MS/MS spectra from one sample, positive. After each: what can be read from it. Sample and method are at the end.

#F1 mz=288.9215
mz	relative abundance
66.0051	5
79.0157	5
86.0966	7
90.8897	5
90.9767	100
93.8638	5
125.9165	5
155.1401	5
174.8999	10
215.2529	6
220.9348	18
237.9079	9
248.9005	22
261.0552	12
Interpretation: Reads as inorganic or metal-containing ion. Estimated probability 0.80. RT 1.3 min.

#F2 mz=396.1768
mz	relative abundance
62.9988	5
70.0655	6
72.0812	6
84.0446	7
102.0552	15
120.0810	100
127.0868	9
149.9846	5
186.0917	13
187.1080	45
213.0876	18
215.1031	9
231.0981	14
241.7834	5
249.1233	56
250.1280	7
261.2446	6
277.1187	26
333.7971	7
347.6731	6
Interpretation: [M+H]+ of C18H25N3O7; a weak lead is Phe-Glu-Thr, CC(O)C(NC(=O)C(CCC(=O)O)NC(=O)C(N)Cc1ccccc1)C(=O)O or something close to it. Estimated probability 0.52. RT 1.3 min.
Fragment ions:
m/z 70.0655 C4H8N+
m/z 72.0812 C4H10N+
m/z 84.0446 C4H6NO+
m/z 102.0552 C4H8NO2+
m/z 120.0810 C8H10N+
m/z 127.0868 C6H11N2O+
m/z 186.0917 C12H12NO+
m/z 187.1080 C8H15N2O3+
m/z 213.0876 C9H13N2O4+ loss of C9H13NO3
m/z 215.1031 C9H15N2O4+ loss of C9H11NO3
m/z 231.0981 C9H15N2O5+ loss of C9H11NO2
m/z 249.1233 C13H17N2O3+ loss of C5H9NO4
m/z 277.1187 C14H17N2O4+ loss of C4H9NO3
Possible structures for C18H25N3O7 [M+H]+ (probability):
Phe-Glu-Thr, CC(O)C(NC(=O)C(CCC(=O)O)NC(=O)C(N)Cc1ccccc1)C(=O)O, p=40%
Glu-Phe-Thr, CC(O)C(NC(=O)C(Cc1ccccc1)NC(=O)C(N)CCC(=O)O)C(=O)O, p=20%
not listed, p=40%

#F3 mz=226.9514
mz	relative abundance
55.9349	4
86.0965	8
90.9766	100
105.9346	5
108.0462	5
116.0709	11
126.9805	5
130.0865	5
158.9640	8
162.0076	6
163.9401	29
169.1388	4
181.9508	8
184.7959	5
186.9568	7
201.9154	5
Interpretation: Reads as inorganic or metal-containing ion. Estimated probability 0.80. RT 1.4 min.

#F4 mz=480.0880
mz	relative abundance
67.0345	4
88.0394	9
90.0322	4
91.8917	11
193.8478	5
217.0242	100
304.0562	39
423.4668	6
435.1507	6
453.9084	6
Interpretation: Losses from the precursor: C6H8O6 to 304.0562. Fragments with one fitting formula: 88.0394 C3H6NO2+. RT 1.5 min.

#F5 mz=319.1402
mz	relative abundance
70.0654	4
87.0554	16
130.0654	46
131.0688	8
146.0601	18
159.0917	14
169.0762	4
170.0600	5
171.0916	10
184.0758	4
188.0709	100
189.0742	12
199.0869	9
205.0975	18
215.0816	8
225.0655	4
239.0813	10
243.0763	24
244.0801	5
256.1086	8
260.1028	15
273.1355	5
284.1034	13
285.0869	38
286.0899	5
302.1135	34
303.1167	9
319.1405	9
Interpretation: [M+H]+ of C15H18N4O4; probably Asn-Trp, NC(=O)CC(N)C(=O)NC(Cc1c[nH]c2ccccc12)C(=O)O or a near isomer. Class: Carboxylic acids and derivatives. Estimated probability 0.72. RT 1.9 min.
Fragment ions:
m/z 70.0654 C4H8N+
m/z 87.0554 C3H7N2O+
m/z 130.0654 C9H8N+ loss of C6H11N3O4
m/z 146.0601 C9H8NO+ loss of C6H11N3O3
m/z 159.0917 C10H11N2+ loss of C5H8N2O4
m/z 169.0762 C11H9N2+ loss of C4H10N2O4
m/z 170.0600 C11H8NO+ loss of C4H11N3O3
m/z 171.0916 C11H11N2+ loss of C4H8N2O4
m/z 184.0758 C12H10NO+ loss of C3H9N3O3
m/z 188.0709 C11H10NO2+ loss of C4H9N3O2
m/z 199.0869 C12H11N2O+ loss of C3H8N2O3
m/z 205.0975 C11H13N2O2+ loss of C4H6N2O2
m/z 215.0816 C12H11N2O2+ loss of C3H8N2O2
m/z 239.0813 C14H11N2O2+ loss of CH8N2O2
m/z 243.0763 C13H11N2O3+ loss of C2H8N2O
m/z 256.1086 C14H14N3O2+ loss of CH5NO2
m/z 260.1028 C13H14N3O3+ loss of C2H5NO
m/z 273.1355 C14H17N4O2+ loss of CH2O2
m/z 284.1034 C15H14N3O3+ loss of H2O + NH3
m/z 302.1135 C15H16N3O4+ loss of NH3
m/z 319.1405 C15H19N4O4+ (precursor)
Possible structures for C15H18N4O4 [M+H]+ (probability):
Asn-Trp, NC(=O)CC(N)C(=O)NC(Cc1c[nH]c2ccccc12)C(=O)O, p=72%
not listed, p=28%

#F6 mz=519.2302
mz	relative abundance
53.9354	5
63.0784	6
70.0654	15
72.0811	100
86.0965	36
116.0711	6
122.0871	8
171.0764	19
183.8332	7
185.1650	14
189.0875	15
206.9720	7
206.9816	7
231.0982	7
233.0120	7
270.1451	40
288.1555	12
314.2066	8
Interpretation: Fragments with one fitting formula: 171.0764 C7H11N2O3+, 116.0711 C5H10NO2+, 86.0965 C5H12N+, 72.0811 C4H10N+, 70.0654 C4H8N+. Possible markers: 86.0965 (leucine or isoleucine immonium). RT 1.9 min.

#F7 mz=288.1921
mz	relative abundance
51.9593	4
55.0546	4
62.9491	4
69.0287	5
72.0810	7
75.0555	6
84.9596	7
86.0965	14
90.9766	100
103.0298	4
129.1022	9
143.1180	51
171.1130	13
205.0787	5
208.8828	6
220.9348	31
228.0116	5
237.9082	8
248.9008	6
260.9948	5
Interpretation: Composition C13H26N3O4+; not identified further. This scan alone may not settle the call. RT 2.0 min.

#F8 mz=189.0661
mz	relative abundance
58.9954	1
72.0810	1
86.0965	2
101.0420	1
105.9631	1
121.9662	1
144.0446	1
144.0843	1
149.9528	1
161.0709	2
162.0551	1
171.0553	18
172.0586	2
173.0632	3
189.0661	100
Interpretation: Ion formula probably C10H9N2O2+. Estimated probability 0.50. RT 2.0 min.
Fragment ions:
m/z 161.0709 C9H9N2O+ loss of CO
m/z 162.0551 C9H8NO2+ loss of HCN
m/z 171.0553 C10H7N2O+ loss of H2O
m/z 189.0661 C10H9N2O2+ (precursor)
Possible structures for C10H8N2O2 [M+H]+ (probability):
6-(6-oxo-1H-pyridin-2-yl)-1H-pyridin-2-one, O=c1cccc(-c2cccc(=O)[nH]2)[nH]1, p=31%
not listed, p=69%

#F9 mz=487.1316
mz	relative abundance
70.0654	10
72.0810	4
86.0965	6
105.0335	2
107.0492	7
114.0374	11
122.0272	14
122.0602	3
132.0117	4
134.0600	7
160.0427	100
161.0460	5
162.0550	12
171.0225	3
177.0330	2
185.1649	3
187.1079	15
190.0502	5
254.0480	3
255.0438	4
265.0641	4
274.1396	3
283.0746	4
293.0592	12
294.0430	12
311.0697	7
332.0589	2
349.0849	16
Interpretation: Ion formula probably C19H27N4O7S2+. Estimated probability 0.69. RT 2.0 min.
Fragment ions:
m/z 70.0654 C4H8N+
m/z 86.0965 C5H12N+
m/z 107.0492 C7H7O+
m/z 114.0374 C5H8NS+
m/z 122.0272 C3H8NO2S+
m/z 134.0600 C8H8NO+
m/z 160.0427 C6H10NO2S+
m/z 162.0550 C9H8NO2+
m/z 187.1079 C8H15N2O3+
m/z 190.0502 C10H8NO3+
m/z 283.0746 C12H15N2O4S+
m/z 311.0697 C13H15N2O5S+ loss of C6H12N2O2S

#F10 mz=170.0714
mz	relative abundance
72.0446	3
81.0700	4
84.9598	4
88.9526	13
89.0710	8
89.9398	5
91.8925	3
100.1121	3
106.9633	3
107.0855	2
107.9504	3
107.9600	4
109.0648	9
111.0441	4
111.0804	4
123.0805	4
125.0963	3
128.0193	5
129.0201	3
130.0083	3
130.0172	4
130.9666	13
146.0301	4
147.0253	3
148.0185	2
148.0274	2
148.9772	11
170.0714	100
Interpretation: Fragments with one fitting formula: 109.0648 C7H9O+, 107.0855 C8H11+, 81.0700 C6H9+. RT 2.0 min.

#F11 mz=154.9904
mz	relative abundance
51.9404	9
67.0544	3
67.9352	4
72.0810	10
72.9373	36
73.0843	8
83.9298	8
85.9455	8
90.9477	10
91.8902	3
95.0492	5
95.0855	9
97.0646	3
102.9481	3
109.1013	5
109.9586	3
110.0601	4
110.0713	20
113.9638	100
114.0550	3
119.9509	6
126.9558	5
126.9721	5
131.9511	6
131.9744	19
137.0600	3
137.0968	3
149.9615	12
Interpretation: Reads as inorganic or metal-containing ion. Estimated probability 0.80. RT 2.1 min.

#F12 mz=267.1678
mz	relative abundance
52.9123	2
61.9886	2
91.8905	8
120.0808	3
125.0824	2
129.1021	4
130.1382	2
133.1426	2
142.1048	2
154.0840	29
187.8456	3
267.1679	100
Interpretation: C12H24N2NaO3+; most likely C12H24N2O3 as [M+Na]+. No structure assigned. Class: Carboxylic acids and derivatives. Estimated probability 0.74. RT 2.2 min.
Fragment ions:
m/z 120.0808 C8H10N+ loss of C4H14NNaO3
m/z 129.1021 C6H13N2O+ loss of C6H11NaO2
m/z 154.0840 C6H13NNaO2+ loss of C6H11NO
m/z 267.1679 C12H24N2NaO3+ (precursor)
Possible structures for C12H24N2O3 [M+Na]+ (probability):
Leucylleucine, CC(C)CC(N)C(=O)NC(CC(C)C)C(=O)O, p=30%
not listed, p=70%

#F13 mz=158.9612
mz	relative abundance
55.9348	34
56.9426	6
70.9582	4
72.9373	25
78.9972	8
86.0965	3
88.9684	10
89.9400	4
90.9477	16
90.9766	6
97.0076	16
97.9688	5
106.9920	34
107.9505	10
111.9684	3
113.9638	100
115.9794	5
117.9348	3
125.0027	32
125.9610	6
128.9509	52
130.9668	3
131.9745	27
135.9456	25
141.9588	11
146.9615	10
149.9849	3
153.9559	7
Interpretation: Reads as inorganic or metal-containing ion. Estimated probability 0.80. RT 2.3 min.

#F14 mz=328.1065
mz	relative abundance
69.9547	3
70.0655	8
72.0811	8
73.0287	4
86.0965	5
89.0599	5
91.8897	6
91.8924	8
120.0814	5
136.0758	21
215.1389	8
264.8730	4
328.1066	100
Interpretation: Tentatively NCCNc1cc2c(cc1F)c(=O)c(C(=O)O)cn2C1CC1 (C15H16FN3O3, [M+Na]+). Class: Quinolines and derivatives. This ion alone may not settle the call. Estimated probability 0.62. RT 2.4 min.
Fragment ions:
m/z 70.0655 C4H8N+
m/z 72.0811 C4H10N+
m/z 73.0287 C3H5O2+
m/z 86.0965 C5H12N+
m/z 136.0758 C8H10NO+ loss of C7H6FN2NaO2
m/z 328.1066 C15H16FN3NaO3+ (precursor)

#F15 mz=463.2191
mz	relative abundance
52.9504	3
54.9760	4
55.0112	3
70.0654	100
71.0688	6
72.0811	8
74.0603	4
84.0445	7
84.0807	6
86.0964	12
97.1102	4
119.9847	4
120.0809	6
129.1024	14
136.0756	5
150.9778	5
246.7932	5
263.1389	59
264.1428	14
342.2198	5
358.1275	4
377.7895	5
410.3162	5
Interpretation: Ion formula probably C22H31N4O7+. Estimated probability 0.55. RT 2.5 min.
Fragment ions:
m/z 70.0654 C4H8N+
m/z 72.0811 C4H10N+
m/z 84.0445 C4H6NO+
m/z 84.0807 C5H10N+
m/z 86.0964 C5H12N+
m/z 120.0809 C8H10N+
m/z 129.1024 C6H13N2O+
m/z 136.0756 C8H10NO+
m/z 263.1389 C14H19N2O3+

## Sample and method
Species: Homo sapiens
MS platform: Q Exactive
Preparation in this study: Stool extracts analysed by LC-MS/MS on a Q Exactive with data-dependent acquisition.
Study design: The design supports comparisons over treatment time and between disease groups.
Run details: time: week 3; material: feces; clinical group: ulcerative colitis
Project: Untargeted Metabolomics Samples UCSD
